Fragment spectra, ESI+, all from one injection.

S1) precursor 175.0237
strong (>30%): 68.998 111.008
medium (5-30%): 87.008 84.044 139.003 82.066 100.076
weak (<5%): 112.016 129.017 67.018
Ion formula C6H7O6+; adduct and structure open. Class: Carboxylic acids and derivatives. (p = 1.00). Observed at 22 s.
Structure candidates, most likely first: 0.30 Citric acid, O=C(O)CC(O)(CC(=O)O)C(=O)O as [M+H-H2O]+ | 0.11 Aconitic acid, O=C(O)C=C(CC(=O)O)C(=O)O as [M+H]+ | 0.05 3,4-dihydroxyhexa-2,4-dienedioic acid, O=C(O)C=C(O)C(O)=CC(=O)O as [M+H]+ | 0.54 other
Peak formulas, by exact mass: 68.998: C3HO2+ | 87.008: C3H3O3+ | 111.008: C5H3O3+

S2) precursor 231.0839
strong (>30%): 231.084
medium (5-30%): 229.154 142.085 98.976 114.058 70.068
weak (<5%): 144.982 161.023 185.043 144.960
Ion formula probably C8H16NaO6+. May be an in-source fragment. Observed at 26 s.

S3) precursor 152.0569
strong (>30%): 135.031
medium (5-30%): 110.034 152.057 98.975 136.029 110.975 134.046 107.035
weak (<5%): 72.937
Ion formula C5H6N5O+; adduct and structure open. This scan alone may not settle the call. (p = 0.98). Observed at 29 s.
Peak formulas, by exact mass: 107.035: C4H3N4+ | 110.034: C4H4N3O+ | 134.046: C5H4N5+ | 135.031: C5H3N4O+ | 152.057: C5H6N5O+ (precursor)

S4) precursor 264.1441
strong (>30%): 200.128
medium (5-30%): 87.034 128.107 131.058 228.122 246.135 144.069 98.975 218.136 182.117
C11H22NO6+; most likely C11H21NO6 as [M+H]+. No structure assigned. This scan alone may not settle the call. (p = 0.71). Observed at 32 s.
Peak formulas, by exact mass: 128.107: C7H14NO+ | 182.117: C10H16NO2+ | 200.128: C10H18NO3+ | 246.135: C11H20NO5+

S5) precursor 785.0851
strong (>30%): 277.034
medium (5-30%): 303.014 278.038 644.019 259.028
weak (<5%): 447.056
Ion formula C34H25O22+; adduct and structure open. Observed at 69 s.

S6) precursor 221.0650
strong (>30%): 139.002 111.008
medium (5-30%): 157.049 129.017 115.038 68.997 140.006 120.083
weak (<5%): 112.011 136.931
Precursor loses CH2O2 + H2O to 157.049. Formula candidates: C8H13O7+ 0.26. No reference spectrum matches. Observed at 83 s.

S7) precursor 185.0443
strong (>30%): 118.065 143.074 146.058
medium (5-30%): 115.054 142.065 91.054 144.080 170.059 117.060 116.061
By mass alone: 118.065 C8H8N+. Formula: undetermined. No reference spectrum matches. Observed at 90 s.

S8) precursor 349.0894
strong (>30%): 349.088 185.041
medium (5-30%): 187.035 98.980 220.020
Ion formula probably C15H18NaO8+. This scan alone may not settle the call. Observed at 187 s.

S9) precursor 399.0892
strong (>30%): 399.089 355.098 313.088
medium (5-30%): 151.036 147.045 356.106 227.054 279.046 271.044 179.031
Ion formula probably C15H20NaO11+. This scan alone may not settle the call. Observed at 197 s.

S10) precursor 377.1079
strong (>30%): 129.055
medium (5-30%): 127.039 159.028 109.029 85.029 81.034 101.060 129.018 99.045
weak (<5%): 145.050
[M+H]+ of C15H20O11; a weak lead is Furaneol 4-(6-malonylglucoside), CC1=C(OC2OC(COC(=O)CC(=O)O)C(O)C(O)C2O)C(=O)C(C)O1 or something close to it. (p = 0.54). Observed at 199 s.
Structure candidates for C15H20O11 [M+H]+, most likely first: 0.54 Furaneol 4-(6-malonylglucoside), CC1=C(OC2OC(COC(=O)CC(=O)O)C(O)C(O)C2O)C(=O)C(C)O1 | 0.05 CC1=C(OC2OC(COC(=O)CC(=O)O)C(O)C(O)C2O)OC(C)C1=O | 0.41 other
Peak formulas, by exact mass: 81.034: C5H5O+ | 85.029: C4H5O2+ | 99.045: C5H7O2+ | 101.060: C5H9O2+ | 109.029: C6H5O2+ | 127.039: C6H7O3+ | 129.018: C5H5O4+ | 129.055: C6H9O3+ | 145.050: C6H9O4+

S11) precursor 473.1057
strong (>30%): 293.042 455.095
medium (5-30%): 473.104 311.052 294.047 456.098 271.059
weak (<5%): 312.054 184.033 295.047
C21H22NaO11+; most likely C21H22O11 as [M+Na]+. No structure assigned. (p = 0.78). Observed at 207 s.
Peak formulas, by exact mass: 271.059: C13H12NaO5+ | 293.042: C15H10NaO5+ | 311.052: C15H12NaO6+ | 455.095: C21H20NaO10+ | 473.104: C21H22NaO11+ (precursor)

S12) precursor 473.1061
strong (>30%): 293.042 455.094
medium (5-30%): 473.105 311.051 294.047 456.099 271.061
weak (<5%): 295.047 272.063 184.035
C21H22NaO11+; most likely C21H22O11 as [M+Na]+. No structure assigned. (p = 0.78). Observed at 208 s.
Peak formulas, by exact mass: 271.061: C15H11O5+ | 293.042: C15H10NaO5+ | 473.105: C21H22NaO11+ (precursor)

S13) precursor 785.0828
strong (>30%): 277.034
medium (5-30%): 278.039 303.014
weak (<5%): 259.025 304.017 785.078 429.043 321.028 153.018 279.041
C34H25O22+; most likely C34H24O22 as [M+H]+. No structure assigned. Class: Tannins. (p = 0.98). Observed at 223 s.
Structure candidates for C34H24O22 [M+H]+, most likely first: 0.30 Pedunculagin, O=C1OCC2OC(O)C3OC(=O)c4cc(O)c(O)c(O)c4-c4c(cc(O)c(O)c4O)C(=O)OC3C2OC(=O)c2cc(O)c(O)c(O)c2-c2c1cc(O)c(O)c2O | 0.70 other
Peak formulas, by exact mass: 277.034: C13H9O7+ | 785.078: C34H25O22+ (precursor)

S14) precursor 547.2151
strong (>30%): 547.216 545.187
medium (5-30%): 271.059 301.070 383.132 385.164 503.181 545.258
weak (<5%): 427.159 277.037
Ion formula probably C26H36NaO11+. Observed at 233 s.

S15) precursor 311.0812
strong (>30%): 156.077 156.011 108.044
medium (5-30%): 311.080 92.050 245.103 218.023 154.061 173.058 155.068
Likely Sulfadimethoxine, COc1cc(NS(=O)(=O)c2ccc(N)cc2)nc(OC)n1 (C12H14N4O4S, [M+H]+). Class: Benzene and substituted derivatives. (p = 0.79). Observed at 273 s.
Structure candidates for C12H14N4O4S [M+H]+, most likely first: 0.79 Sulfadimethoxine, COc1cc(NS(=O)(=O)c2ccc(N)cc2)nc(OC)n1 | 0.09 sulphamoprine, COc1cc(OC)nc(NS(=O)(=O)c2ccc(N)cc2)n1 | 0.05 Sulfadoxine, COc1ncnc(NS(=O)(=O)c2ccc(N)cc2)c1OC | 0.07 other
Peak formulas, by exact mass: 92.050: C6H6N+ from *c1ccc(N)cc1 | 108.044: C6H6NO+ | 154.061: C6H8N3O2+ from *Nc1cc(OC)nc(OC)n1 | 156.011: C6H6NO2S+ from *S(=O)(=O)c1ccc(N)cc1 | 156.077: C6H10N3O2+ from *Nc1cc(OC)nc(OC)n1 | 218.023: C6H8N3O4S+ from *S(=O)(=O)Nc1cc(OC)nc(OC)n1 | 245.103: C12H13N4O2+ | 311.080: C12H15N4O4S+ (precursor)

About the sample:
Source given for the study: food metagenome
Acquired on: maXis
Preparation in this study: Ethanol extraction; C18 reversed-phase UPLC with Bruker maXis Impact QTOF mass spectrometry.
Run details: material: food; extract: ethanol; method: C18 RP-UPLC, Bruker maXis Impact QTOF
Dataset: ONR - Human Diet - QTOF
Accession: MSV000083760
